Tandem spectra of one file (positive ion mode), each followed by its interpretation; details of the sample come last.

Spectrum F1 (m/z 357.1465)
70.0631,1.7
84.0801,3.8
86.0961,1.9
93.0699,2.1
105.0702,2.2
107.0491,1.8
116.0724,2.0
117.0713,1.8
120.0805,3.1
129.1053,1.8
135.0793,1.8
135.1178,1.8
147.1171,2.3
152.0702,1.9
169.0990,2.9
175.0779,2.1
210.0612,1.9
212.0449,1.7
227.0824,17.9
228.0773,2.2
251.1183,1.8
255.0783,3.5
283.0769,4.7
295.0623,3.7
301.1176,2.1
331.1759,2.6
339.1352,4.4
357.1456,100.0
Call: Ion formula probably C20H17N6O+. Confidence 0.52. Eluted at 195 s.
Peak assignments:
  93.0699 = C7H9+
  105.0702 = C8H9+
  107.0491 = C7H7O+
  117.0713 = C9H9+
  120.0805 = C8H10N+
  135.0793 = C7H9N3+•
  152.0702 = C6H8N4O+•
  227.0824 = C11H9N5O+•
  228.0773 = C10H8N6O+•
  251.1183 = C16H15N2O+ (C4H2N4 lost)
  339.1352 = C20H15N6+ (H2O lost)
  357.1456 = C20H17N6O+ precursor

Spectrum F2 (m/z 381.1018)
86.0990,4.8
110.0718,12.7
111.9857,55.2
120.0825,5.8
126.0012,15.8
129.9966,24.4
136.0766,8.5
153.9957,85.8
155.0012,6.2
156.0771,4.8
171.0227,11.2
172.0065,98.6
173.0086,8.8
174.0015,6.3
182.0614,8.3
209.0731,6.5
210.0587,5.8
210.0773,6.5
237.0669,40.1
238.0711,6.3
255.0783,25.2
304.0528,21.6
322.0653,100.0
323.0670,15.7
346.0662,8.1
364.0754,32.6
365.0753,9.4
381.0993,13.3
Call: Ion formula probably C19H17N4O3S+. Confidence 0.88. Eluted at 198 s.
Peak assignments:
  110.0718 = C5H8N3+
  111.9857 = C4H2NOS+
  126.0012 = C5H4NOS+
  129.9966 = C4H4NO2S+
  136.0766 = C8H10NO+
  153.9957 = C6H4NO2S+
  156.0771 = C6H10N3O2+
  171.0227 = C6H7N2O2S+
  172.0065 = C6H6NO3S+
  182.0614 = C12H8NO+ (C7H9N3O2S lost)
  210.0587 = C10H12NO2S+ (C9H5N3O lost)
  237.0669 = C14H9N2O2+ (C5H8N2OS lost)
  255.0783 = C14H11N2O3+ (C5H6N2S lost)
  322.0653 = C17H12N3O2S+ (C2H5NO lost)
  346.0662 = C19H12N3O2S+ (H2O + NH3 lost)
  364.0754 = C19H14N3O3S+ (NH3 lost)
  381.0993 = C19H17N4O3S+ precursor

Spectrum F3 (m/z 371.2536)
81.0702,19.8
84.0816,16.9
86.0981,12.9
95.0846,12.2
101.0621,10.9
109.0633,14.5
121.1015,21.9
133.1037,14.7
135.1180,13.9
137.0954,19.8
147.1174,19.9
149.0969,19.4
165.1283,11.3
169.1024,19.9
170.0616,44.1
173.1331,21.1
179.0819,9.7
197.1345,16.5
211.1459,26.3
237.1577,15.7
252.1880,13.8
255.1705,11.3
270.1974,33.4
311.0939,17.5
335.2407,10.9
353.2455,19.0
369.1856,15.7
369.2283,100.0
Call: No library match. No confident formula. Low-mass fragments fit 173.1331 C13H17+, 169.1024 C13H13+, 165.1283 C11H17O+, 149.0969 C10H13O+, 147.1174 C11H15+, 135.1180 C10H15+, 121.1015 C9H13+, 84.0816 C5H10N+, 81.0702 C6H9+. Commonly read as 84.0816 (lysine or pipecolate immonium), though other structures fit. Eluted at 234 s.

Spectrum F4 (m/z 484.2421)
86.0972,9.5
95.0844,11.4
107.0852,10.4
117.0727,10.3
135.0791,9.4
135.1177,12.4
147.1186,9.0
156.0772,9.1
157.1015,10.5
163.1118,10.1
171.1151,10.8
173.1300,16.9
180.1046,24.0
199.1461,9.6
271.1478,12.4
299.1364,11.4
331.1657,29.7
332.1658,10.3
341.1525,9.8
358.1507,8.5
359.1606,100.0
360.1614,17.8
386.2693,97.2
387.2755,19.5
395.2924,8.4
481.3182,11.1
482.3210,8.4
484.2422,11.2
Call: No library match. No confident formula. Low-mass fragments fit 157.1015 C12H13+, 156.0772 C6H10N3O2+, 135.1177 C10H15+, 86.0972 C5H12N+. Eluted at 265 s.

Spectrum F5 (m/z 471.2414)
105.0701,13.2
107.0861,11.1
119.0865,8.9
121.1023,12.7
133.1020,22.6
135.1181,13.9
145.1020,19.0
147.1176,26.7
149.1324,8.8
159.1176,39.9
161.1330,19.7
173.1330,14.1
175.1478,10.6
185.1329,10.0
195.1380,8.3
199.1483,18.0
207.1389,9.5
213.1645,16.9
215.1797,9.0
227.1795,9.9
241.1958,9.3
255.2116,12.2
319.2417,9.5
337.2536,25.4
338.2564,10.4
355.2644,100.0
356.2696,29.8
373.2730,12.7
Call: Ion formula probably C24H39O7S+. Likely class: Steroids and steroid derivatives. Confidence 0.74. Eluted at 268 s.
Peak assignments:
  105.0701 = C8H9+
  107.0861 = C8H11+
  119.0865 = C9H11+
  121.1023 = C9H13+
  133.1020 = C10H13+
  135.1181 = C10H15+
  145.1020 = C11H13+
  147.1176 = C11H15+
  149.1324 = C11H17+
  159.1176 = C12H15+
  161.1330 = C12H17+
  173.1330 = C13H17+
  185.1329 = C14H17+
  195.1380 = C12H19O2+
  199.1483 = C15H19+
  207.1389 = C13H19O2+
  213.1645 = C16H21+
  215.1797 = C16H23+
  227.1795 = C17H23+
  241.1958 = C18H25+
  255.2116 = C19H27+

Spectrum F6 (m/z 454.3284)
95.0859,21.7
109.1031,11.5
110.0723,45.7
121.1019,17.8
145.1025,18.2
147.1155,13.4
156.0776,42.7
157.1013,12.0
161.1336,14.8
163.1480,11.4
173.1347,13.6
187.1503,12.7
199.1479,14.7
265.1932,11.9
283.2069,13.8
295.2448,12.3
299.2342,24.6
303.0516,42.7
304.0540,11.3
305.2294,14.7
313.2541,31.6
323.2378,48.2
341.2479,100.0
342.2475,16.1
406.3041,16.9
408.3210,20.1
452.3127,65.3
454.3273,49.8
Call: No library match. Ranked ion formulas (unconfirmed): C24H44N3O5+, score 0.82. Top candidate: [M+H]+ of C24H43N3O5. Under C24H44N3O5+: fragment formulas: 323.2378 C23H31O+, 313.2541 C22H33O+, 299.2342 C16H31N2O3+, 295.2448 C22H31+, 265.1932 C15H25N2O2+, 163.1480 C12H19+, 161.1336 C12H17+, 157.1013 C12H13+, 156.0776 C6H10N3O2+, 145.1025 C11H13+, 121.1019 C9H13+, 110.0723 C5H8N3+, 95.0859 C7H11+. Eluted at 274 s.

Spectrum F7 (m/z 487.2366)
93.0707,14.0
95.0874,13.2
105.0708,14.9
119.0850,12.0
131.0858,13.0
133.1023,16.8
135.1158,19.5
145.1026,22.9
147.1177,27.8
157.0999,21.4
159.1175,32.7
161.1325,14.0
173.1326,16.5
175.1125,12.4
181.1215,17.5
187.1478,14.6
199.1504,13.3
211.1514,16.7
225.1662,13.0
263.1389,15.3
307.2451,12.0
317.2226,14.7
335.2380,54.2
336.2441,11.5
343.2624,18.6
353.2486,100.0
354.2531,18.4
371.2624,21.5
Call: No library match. No confident formula. Low-mass fragments fit 173.1326 C13H17+, 161.1325 C12H17+, 159.1175 C12H15+, 147.1177 C11H15+, 145.1026 C11H13+, 133.1023 C10H13+, 131.0858 C10H11+, 105.0708 C8H9+, 93.0707 C7H9+. Eluted at 276 s.

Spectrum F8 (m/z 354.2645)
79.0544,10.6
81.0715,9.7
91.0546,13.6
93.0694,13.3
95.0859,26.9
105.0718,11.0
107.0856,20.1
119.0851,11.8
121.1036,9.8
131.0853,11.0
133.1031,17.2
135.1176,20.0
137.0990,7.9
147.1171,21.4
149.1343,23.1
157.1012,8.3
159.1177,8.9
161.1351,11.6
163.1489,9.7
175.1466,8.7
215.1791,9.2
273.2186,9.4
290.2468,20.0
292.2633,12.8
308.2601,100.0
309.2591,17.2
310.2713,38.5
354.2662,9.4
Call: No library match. No confident formula. Mass differences fit CH2O2 to 308.2601. Low-mass fragments fit 163.1489 C12H19+, 147.1171 C11H15+, 135.1176 C10H15+, 107.0856 C8H11+, 95.0859 C7H11+, 91.0546 C7H7+, 79.0544 C6H7+. Eluted at 294 s.

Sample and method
Sample origin: Mus musculus
Instrument: maXis
Health: healthy
Extract: 50% methanol
Material: feces
Time: day 10
Sex: female
Treatment: Salmonella infection
Method: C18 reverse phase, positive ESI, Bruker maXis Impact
Dataset: SEED - Mouse Fecal Samples
Accession: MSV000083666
